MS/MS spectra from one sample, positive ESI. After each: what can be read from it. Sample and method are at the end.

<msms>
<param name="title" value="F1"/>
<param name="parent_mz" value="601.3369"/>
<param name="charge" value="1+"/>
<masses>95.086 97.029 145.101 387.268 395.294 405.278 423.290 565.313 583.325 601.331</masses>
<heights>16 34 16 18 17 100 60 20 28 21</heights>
<label>"C7H11+" "C5H5O2+" "C11H13+" "" "C27H39O2+" "" "C28H39O3+ (loss of C6H10O6)" "" "" ""</label>
</msms>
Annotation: Composition C34H49O9+; not identified further. Estimated probability 0.98. RT = 7.8 min

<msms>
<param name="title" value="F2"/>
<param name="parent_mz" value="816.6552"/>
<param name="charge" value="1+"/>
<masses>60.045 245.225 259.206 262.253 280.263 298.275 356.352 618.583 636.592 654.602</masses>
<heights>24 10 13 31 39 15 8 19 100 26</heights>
<label>"C2H6NO+" "" "C18H27O+" "C18H32N+" "C18H34NO+" "C18H36NO2+" "" "C40H76NO3+ (loss of C6H14O7)" "" ""</label>
</msms>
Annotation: Composition C46H90NO10+; not identified further. Estimated probability 1.00. RT = 7.8 min

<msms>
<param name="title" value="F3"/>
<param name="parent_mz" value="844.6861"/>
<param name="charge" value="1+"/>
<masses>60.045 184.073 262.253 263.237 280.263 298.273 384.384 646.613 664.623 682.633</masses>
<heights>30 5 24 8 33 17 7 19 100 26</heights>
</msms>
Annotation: Composition C48H94NO10+; not identified further. This scan alone may not settle the call. RT = 7.8 min

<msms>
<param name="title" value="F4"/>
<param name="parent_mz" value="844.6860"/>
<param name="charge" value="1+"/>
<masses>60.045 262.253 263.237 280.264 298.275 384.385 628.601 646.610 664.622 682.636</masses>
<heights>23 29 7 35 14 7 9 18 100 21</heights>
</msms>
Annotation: Composition C48H94NO10+; not identified further. RT = 7.9 min

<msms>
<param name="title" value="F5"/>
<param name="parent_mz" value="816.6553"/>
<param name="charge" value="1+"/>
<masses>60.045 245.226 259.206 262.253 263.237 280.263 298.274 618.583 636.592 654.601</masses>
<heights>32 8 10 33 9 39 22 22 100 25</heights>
<label>"C2H6NO+" "" "C18H27O+" "C18H32N+" "C18H31O+" "C18H34NO+" "C18H36NO2+" "C40H76NO3+ (loss of C6H14O7)" "" "C44H78O3+•"</label>
</msms>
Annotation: Composition C46H90NO10+; not identified further. Estimated probability 1.00. RT = 7.9 min

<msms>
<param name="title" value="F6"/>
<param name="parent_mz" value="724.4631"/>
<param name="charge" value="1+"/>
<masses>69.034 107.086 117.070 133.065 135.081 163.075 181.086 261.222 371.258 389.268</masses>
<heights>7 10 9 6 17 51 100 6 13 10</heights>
<label>"C4H5O+" "C8H11+" "C9H9+" "C9H9O+" "C9H11O+" "C10H11O2+" "C10H13O3+" "C18H29O+" "C24H35O3+" ""</label>
</msms>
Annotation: Best ion formula, uncertain: C39H66NO11+. Estimated probability 0.54. RT = 7.9 min

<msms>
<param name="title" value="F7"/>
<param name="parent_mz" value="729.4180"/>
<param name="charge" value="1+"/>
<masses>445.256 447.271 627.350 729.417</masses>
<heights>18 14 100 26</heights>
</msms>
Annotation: Formula candidates: C36H61N2O13+, score 0.10. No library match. RT = 7.9 min

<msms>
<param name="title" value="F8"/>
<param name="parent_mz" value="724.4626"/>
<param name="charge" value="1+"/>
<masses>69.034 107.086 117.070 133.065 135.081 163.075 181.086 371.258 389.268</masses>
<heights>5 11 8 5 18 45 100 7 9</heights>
<label>"C4H5O+" "C8H11+" "C9H9+" "C9H9O+" "C9H11O+" "C10H11O2+" "C10H13O3+" "C24H35O3+" "C24H37O4+"</label>
</msms>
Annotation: Best ion formula, uncertain: C39H66NO11+. Estimated probability 0.54. RT = 7.9 min

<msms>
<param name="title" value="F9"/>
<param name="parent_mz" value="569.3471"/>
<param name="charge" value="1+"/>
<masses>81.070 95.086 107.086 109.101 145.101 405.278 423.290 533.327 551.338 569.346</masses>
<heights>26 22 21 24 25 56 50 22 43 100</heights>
<label>"C6H9+" "C7H11+" "C8H11+" "C8H13+" "C11H13+" "" "C28H39O3+ (loss of C6H10O4)" "C34H45O5+ (loss of 2 H2O)" "C34H47O6+ (loss of H2O)" "C34H49O7+ (precursor)"</label>
</msms>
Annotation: Composition C34H49O7+; not identified further. Estimated probability 0.97. RT = 7.9 min

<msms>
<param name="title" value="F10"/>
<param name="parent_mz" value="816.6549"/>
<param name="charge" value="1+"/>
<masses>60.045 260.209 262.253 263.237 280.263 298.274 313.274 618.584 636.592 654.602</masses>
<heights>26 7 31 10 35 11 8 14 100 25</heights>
<label>"C2H6NO+" "" "" "C18H31O+" "C18H34NO+" "" "C19H37O3+" "C40H76NO3+ (loss of C6H14O7)" "C40H78NO4+ (loss of C6H12O6)" ""</label>
</msms>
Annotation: Tentatively the lipid HexCer 40:1;O4 (C46H89NO10, [M+H]+). Estimated probability 0.66. RT = 7.9 min

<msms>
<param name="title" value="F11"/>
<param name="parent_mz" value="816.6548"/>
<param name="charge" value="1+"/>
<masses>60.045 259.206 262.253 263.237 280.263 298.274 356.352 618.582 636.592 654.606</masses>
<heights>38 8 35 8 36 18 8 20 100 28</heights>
<label>"C2H6NO+" "C18H27O+" "C18H32N+" "C18H31O+" "C18H34NO+" "" "C22H46NO2+" "C40H76NO3+ (loss of C6H14O7)" "" "C40H80NO5+ (loss of C6H10O5)"</label>
</msms>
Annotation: Composition C46H90NO10+; not identified further. Estimated probability 1.00. RT = 7.9 min

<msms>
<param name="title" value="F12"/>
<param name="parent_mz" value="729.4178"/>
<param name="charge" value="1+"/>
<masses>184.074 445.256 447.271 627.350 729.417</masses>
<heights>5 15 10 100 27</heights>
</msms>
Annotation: Formula candidates: C36H61N2O13+, score 0.11. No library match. RT = 8.0 min

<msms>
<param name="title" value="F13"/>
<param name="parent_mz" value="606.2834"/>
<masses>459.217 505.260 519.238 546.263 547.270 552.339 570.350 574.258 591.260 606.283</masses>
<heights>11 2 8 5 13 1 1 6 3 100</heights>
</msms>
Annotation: Losses from the precursor: CH4O to 574.258, C2H4O2 to 546.263. Formula candidates: C31H45NO9P+, score 0.09. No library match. RT = 8.0 min

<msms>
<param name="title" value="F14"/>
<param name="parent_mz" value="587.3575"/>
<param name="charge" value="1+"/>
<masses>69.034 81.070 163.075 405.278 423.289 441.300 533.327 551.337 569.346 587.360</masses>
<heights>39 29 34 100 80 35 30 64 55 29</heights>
<label>"C4H5O+" "C6H9+" "C10H11O2+" "" "" "C28H41O4+ (loss of C6H10O4)" "C34H45O5+ (loss of 3 H2O)" "C34H47O6+ (loss of 2 H2O)" "" "C34H51O8+ (precursor)"</label>
</msms>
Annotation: Composition C34H51O8+; not identified further. Estimated probability 0.98. RT = 8.0 min

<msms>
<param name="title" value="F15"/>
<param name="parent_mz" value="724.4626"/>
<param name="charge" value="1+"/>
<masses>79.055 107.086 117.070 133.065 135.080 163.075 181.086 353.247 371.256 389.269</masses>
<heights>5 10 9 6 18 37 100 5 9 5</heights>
<label>"C6H7+" "C8H11+" "C9H9+" "C9H9O+" "C9H11O+" "C10H11O2+" "C10H13O3+" "C24H33O2+" "" "C24H37O4+"</label>
</msms>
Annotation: Best ion formula, uncertain: C39H66NO11+. Estimated probability 0.54. RT = 8.0 min

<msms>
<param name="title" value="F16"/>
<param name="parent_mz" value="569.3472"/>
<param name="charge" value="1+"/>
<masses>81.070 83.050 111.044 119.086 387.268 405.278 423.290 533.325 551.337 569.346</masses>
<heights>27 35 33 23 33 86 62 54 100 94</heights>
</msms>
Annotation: Losses from the precursor: H2O to 551.337, C6H10O4 to 423.290. Low-mass fragments fit 119.086 C9H11+, 83.050 C5H7O+, 81.070 C6H9+. No formula scored well. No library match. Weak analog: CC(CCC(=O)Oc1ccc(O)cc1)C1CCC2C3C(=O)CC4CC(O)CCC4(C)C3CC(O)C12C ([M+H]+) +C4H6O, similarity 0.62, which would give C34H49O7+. RT = 8.0 min

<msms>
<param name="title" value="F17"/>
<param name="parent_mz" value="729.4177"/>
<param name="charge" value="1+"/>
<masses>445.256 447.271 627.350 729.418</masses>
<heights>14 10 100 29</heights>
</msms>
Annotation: Formula candidates: C36H61N2O13+, score 0.14. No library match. RT = 8.0 min

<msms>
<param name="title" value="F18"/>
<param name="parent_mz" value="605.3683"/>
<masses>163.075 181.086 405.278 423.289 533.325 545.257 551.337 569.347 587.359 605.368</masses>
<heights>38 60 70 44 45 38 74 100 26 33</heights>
<label>"C10H11O2+" "C10H13O3+" "" "" "" "" "C34H47O6+ (loss of 3 H2O)" "C34H49O7+ (loss of 2 H2O)" "C34H51O8+ (loss of H2O)" "C34H53O9+ (precursor)"</label>
</msms>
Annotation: Best ion formula, uncertain: C34H53O9+. Estimated probability 0.78. RT = 8.0 min

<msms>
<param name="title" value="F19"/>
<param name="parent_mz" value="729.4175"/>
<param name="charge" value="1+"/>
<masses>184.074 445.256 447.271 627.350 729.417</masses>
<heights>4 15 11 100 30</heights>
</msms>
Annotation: Formula candidates: C39H62NaO11+, score 0.44. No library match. RT = 8.0 min

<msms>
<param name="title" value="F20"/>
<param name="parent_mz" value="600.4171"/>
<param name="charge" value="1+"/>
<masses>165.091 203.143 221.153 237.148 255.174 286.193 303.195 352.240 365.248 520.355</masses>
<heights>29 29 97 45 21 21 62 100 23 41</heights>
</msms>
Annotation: No formula scored well. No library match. RT = 8.0 min

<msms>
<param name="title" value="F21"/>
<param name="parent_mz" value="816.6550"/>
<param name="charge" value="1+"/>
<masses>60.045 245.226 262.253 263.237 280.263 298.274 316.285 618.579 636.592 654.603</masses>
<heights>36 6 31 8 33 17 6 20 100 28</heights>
<label>"C2H6NO+" "" "" "" "C18H34NO+" "C18H36NO2+" "C18H38NO3+" "C44H74O+•" "" "C40H80NO5+ (loss of C6H10O5)"</label>
</msms>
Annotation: Composition C46H90NO10+; not identified further. Estimated probability 1.00. RT = 8.0 min

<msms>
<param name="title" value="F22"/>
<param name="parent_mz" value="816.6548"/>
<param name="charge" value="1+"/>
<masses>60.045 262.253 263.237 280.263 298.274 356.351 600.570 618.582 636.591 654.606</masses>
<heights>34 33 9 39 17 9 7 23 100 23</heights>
<label>"C2H6NO+" "C18H32N+" "C18H31O+" "C18H34NO+" "" "" "" "C40H76NO3+ (loss of C6H14O7)" "" "C40H80NO5+ (loss of C6H10O5)"</label>
</msms>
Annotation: Composition C46H90NO10+; not identified further. Estimated probability 1.00. RT = 8.1 min

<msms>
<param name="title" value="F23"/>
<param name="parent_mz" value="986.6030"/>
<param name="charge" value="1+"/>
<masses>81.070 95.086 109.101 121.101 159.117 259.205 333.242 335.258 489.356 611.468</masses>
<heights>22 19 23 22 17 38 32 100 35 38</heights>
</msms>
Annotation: Low-mass fragments fit 159.117 C12H15+, 121.101 C9H13+, 109.101 C8H13+, 95.086 C7H11+, 81.070 C6H9+. No formula scored well. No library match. RT = 8.1 min

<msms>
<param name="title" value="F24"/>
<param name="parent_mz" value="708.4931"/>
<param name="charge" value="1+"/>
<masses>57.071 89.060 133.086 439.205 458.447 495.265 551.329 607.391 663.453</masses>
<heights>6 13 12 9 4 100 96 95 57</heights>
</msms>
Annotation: Best ion formula, uncertain: C36H70NO12+. This scan alone may not settle the call. RT = 8.2 min

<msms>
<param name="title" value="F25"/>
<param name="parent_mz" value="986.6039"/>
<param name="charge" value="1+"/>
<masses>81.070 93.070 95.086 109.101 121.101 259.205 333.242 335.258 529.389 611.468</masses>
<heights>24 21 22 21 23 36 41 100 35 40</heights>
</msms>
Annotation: Low-mass fragments fit 121.101 C9H13+, 109.101 C8H13+, 95.086 C7H11+, 93.070 C7H9+, 81.070 C6H9+. No formula scored well. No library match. RT = 8.2 min

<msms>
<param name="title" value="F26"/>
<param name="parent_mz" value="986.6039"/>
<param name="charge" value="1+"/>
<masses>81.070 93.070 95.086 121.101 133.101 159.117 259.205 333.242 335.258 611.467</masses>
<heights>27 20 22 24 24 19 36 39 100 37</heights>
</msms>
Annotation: Low-mass fragments fit 159.117 C12H15+, 133.101 C10H13+, 121.101 C9H13+, 95.086 C7H11+, 93.070 C7H9+, 81.070 C6H9+. No formula scored well. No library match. RT = 8.2 min

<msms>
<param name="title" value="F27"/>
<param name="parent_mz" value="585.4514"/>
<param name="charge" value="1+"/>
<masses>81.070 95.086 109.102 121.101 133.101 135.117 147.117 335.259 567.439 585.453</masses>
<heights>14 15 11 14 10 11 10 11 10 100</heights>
<label>"C6H9+" "C7H11+" "C8H13+" "C9H13+" "C10H13+" "C10H15+" "C11H15+" "C21H35O3+" "" "C37H61O5+ (precursor)"</label>
</msms>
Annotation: Best ion formula, uncertain: C37H61O5+. RT = 8.2 min

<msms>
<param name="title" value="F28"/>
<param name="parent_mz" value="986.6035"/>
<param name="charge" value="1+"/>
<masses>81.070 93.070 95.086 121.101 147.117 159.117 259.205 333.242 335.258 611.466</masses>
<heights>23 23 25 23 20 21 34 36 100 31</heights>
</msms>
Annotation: Low-mass fragments fit 159.117 C12H15+, 121.101 C9H13+, 95.086 C7H11+, 93.070 C7H9+, 81.070 C6H9+. No formula scored well. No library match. RT = 8.2 min

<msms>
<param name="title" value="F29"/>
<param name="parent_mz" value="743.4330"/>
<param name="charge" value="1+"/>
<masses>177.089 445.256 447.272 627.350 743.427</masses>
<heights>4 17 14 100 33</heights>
<label>"C9H14NaO2+" "C24H38NaO6+" "C24H40NaO6+" "C34H52NaO9+ (loss of C6H12O2)" ""</label>
</msms>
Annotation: Best ion formula, uncertain: C40H64NaO11+. Estimated probability 0.72. RT = 8.2 min

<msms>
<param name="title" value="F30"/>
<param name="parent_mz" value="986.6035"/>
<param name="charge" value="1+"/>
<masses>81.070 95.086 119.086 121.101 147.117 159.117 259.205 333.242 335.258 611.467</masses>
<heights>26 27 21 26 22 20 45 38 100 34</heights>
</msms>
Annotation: Low-mass fragments fit 159.117 C12H15+, 147.117 C11H15+, 121.101 C9H13+, 119.086 C9H11+, 95.086 C7H11+, 81.070 C6H9+. No formula scored well. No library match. RT = 8.2 min

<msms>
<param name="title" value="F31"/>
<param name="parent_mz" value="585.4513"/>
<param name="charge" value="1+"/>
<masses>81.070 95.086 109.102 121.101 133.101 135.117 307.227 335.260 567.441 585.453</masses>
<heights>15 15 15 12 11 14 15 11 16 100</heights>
<label>"C6H9+" "C7H11+" "C8H13+" "C9H13+" "C10H13+" "C10H15+" "C19H31O3+" "C21H35O3+" "C37H59O4+ (loss of H2O)" "C37H61O5+ (precursor)"</label>
</msms>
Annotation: Best ion formula, uncertain: C37H61O5+. RT = 8.2 min

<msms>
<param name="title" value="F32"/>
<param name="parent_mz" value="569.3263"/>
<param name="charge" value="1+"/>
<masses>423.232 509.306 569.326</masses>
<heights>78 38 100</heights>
<label>"C28H32NaO2+ (loss of C7H14O3)" "C33H42NaO3+ (loss of C2H4O2)" "C35H46NaO5+ (precursor)"</label>
</msms>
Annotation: Best ion formula, uncertain: C35H46NaO5+. This scan alone may not settle the call. Estimated probability 0.72. RT = 8.3 min

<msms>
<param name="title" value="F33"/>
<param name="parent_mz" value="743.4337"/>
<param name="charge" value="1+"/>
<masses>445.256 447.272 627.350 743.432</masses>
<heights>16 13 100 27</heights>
<label>"C24H38NaO6+" "C24H40NaO6+" "C34H52NaO9+ (loss of C6H12O2)" "C40H64NaO11+ (precursor)"</label>
</msms>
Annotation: Best ion formula, uncertain: C40H64NaO11+. Estimated probability 0.72. RT = 8.3 min

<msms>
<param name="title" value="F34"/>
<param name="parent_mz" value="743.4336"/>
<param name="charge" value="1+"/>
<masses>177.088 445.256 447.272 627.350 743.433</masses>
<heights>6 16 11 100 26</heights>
<label>"" "C24H38NaO6+" "C24H40NaO6+" "C34H52NaO9+ (loss of C6H12O2)" "C40H64NaO11+ (precursor)"</label>
</msms>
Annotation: Best ion formula, uncertain: C40H64NaO11+. Estimated probability 0.72. RT = 8.3 min

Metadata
Species named by the depositors: Viridiplantae
Acquired on: Orbitrap Fusion
Material: leaf
Setting: botanical garden, adult live plants
Project: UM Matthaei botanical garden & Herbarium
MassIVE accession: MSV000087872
